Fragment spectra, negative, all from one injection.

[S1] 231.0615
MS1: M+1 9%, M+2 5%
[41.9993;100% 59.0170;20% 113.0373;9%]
Ion C8H11N2O6-, likely [M-H]- of C8H12N2O6; structure open. Likely class: Carboxylic acids and derivatives. Observed at 3.5 min. Energy setting: 30.
Fragment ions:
- 41.9993 CNO-
- 113.0373 C4H5N2O2-

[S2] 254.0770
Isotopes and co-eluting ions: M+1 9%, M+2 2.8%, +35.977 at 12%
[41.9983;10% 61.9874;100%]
Ion formula probably C10H12N3O5-. Observed at 3.5 min. Energy setting: 30.
Fragment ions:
- 41.9983 CNO-

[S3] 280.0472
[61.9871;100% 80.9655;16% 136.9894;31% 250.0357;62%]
Ion formula probably C9H14NO7S-. This scan alone may not settle the call. Observed at 3.6 min. Energy setting: 30.
Fragment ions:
- 80.9655 HO3S-

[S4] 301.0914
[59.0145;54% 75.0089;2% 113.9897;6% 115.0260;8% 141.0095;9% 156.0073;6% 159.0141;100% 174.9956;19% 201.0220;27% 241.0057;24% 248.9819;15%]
Ion formula probably C13H17O8-. This scan alone may not settle the call. The spectrum may be mixed. Observed at 3.6 min. Energy setting: 30.
Fragment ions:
- 59.0145 C2H3O2-
- 159.0141 C2H7O8-

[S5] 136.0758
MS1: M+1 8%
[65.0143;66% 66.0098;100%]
Ion formula probably C8H10NO-. This scan alone may not settle the call. Observed at 3.6 min. Energy setting: 30.

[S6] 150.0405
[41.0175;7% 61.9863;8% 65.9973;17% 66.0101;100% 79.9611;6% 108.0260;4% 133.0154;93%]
Tentatively guanine, Nc1nc(O)c2[nH]cnc2n1 (C5H5N5O, [M-H]-). Observed at 3.6 min. Energy setting: 30.
Possible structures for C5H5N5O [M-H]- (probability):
- guanine, Nc1nc(O)c2[nH]cnc2n1, p=0.67
- 6-amino-9H-purin-1-ium-1-olate, Nc1c2nc[nH]c2nc[n+]1[O-], p=0.04
- none of these, p=0.29
Fragment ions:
- 65.9973 C3NO-

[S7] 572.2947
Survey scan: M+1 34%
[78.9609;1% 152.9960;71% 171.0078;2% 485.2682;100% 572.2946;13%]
Tentatively the lipid LPS 22:4 (C28H48NO9P, [M-H]-). Observed at 3.6 min. Energy setting: 30.
Fragment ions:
- 152.9960 C3H6O5P-
- 485.2682 C25H42O7P-
- 572.2946 precursor

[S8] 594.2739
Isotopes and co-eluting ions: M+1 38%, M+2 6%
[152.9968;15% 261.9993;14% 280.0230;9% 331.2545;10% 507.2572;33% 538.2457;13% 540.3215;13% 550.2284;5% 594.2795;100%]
Ion formula probably C28H46NNaO9P-. This ion alone may not settle the call. Observed at 3.7 min. Energy setting: 30.

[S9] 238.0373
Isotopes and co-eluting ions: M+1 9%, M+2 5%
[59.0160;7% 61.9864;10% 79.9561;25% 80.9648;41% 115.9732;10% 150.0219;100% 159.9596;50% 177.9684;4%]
Reads as inorganic or metal-containing ion. This scan alone may not settle the call. Observed at 3.7 min. Energy setting: 30.

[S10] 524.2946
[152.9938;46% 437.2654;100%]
Tentatively the lipid LPS 18:0 (C24H48NO9P, [M-H]-). Observed at 3.7 min. Energy setting: 30.
Fragment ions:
- 437.2654 C21H42O7P-

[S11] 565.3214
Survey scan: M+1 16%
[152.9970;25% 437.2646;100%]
Ion formula probably C27H49O12-. This ion alone may not settle the call. Observed at 3.7 min. Energy setting: 30.

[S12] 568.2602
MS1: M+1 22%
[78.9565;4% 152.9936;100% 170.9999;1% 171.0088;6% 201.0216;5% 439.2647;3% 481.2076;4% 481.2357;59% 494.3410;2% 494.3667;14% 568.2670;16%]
Ion formula C28H43NO9P-; adduct and structure open. Some main peaks are unassigned, so the spectrum may be mixed. Observed at 3.7 min. Energy setting: 30.

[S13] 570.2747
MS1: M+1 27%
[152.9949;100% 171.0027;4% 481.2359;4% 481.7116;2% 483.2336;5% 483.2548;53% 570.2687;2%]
Ion formula probably C28H43NO9P-. The selected precursor is its M+2 isotope peak. Observed at 3.7 min. Energy setting: 30.

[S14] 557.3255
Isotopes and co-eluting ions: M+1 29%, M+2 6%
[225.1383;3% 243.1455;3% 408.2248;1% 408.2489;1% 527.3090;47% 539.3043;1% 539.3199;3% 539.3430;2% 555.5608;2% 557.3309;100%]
Ion formula probably C25H45N6O8-. This scan alone may not settle the call. Observed at 3.7 min. Energy setting: 30.

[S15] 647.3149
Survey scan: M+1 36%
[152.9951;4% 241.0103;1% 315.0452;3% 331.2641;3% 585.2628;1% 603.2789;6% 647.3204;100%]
Ion formula C31H52O12P-; adduct and structure open. This scan alone may not settle the call. Observed at 3.7 min. Energy setting: 30.

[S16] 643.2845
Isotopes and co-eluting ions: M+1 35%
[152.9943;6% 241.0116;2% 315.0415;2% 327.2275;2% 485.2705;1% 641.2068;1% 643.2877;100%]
Likely the lipid LPI 22:6 (C31H49O12P, [M-H]-). This scan alone may not settle the call. Observed at 3.7 min. Energy setting: 30.
Fragment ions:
- 152.9943 C3H6O5P-
- 643.2877 precursor

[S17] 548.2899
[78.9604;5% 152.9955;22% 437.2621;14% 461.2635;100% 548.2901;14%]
Ion formula probably C26H47NO9P-. Observed at 3.8 min. Energy setting: 30.

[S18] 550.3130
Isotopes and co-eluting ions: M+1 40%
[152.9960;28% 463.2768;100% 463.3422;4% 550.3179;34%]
Ion formula C26H49NO9P-; adduct and structure open. This scan alone may not settle the call. Observed at 3.8 min. Energy setting: 30.

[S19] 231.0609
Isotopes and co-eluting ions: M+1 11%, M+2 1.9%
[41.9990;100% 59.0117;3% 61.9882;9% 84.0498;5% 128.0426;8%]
Ion formula probably C8H11N2O6-. Observed at 3.8 min. Energy setting: 30.
Fragment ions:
- 41.9990 CNO-

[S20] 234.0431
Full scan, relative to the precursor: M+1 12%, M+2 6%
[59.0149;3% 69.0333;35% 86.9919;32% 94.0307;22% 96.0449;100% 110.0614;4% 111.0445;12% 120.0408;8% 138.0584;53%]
Ion C8H12NO5S-, likely [M-H]- of C8H13NO5S; structure open. This scan alone may not settle the call. Observed at 3.8 min. Energy setting: 30.
Fragment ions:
- 69.0333 C4H5O-
- 86.9919 C3H3OS-
- 94.0307 C5H4NO-
- 96.0449 C5H6NO-
- 111.0445 C6H7O2-

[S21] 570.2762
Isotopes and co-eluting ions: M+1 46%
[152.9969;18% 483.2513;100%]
Likely the lipid LPS 22:5 (C28H46NO9P, [M-H]-). Observed at 3.8 min. Energy setting: 30.
Fragment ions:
- 152.9969 C3H6O5P-
- 483.2513 C25H40O7P-

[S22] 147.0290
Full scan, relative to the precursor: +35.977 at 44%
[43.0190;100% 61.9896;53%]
Ion formula probably C5H7O5-. This scan alone may not settle the call. Observed at 3.8 min. Energy setting: 30.
Fragment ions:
- 43.0190 C2H3O-

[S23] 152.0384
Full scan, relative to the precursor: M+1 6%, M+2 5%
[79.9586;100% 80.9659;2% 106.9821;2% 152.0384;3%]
Ion formula probably C5H4N5O-. The selected precursor is its M+2 isotope peak. Observed at 3.8 min. Energy setting: 30.

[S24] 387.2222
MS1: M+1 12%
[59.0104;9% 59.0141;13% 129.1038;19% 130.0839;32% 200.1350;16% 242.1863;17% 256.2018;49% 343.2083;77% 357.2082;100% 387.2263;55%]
Ion formula probably C17H31N4O6-. This scan alone may not settle the call. Observed at 3.8 min. Energy setting: 30.
Fragment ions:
- 59.0141 C2H3O2-
- 129.1038 C6H13N2O-
- 242.1863 C12H24N3O2-
- 256.2018 C13H26N3O2-
- 387.2263 precursor

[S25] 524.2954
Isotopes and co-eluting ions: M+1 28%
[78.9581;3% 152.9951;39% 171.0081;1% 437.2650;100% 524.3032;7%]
Likely the lipid LPS 18:0 (C24H48NO9P, [M-H]-). Observed at 3.8 min. Energy setting: 30.
Fragment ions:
- 152.9951 C3H6O5P-
- 437.2650 C21H42O7P-
- 524.3032 precursor

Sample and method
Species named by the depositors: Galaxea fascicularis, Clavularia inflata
Acquired on: ABI Sciex 6600 TripleTOF
This injection: material: whole coral holobiont; treatment: heat stress (33 °C); time: 72 h; method: HILIC, negative mode; chromatography: HILIC; ACQUITY UPLC BEH Amide (100 x 2.1mm,1.7um)
Study: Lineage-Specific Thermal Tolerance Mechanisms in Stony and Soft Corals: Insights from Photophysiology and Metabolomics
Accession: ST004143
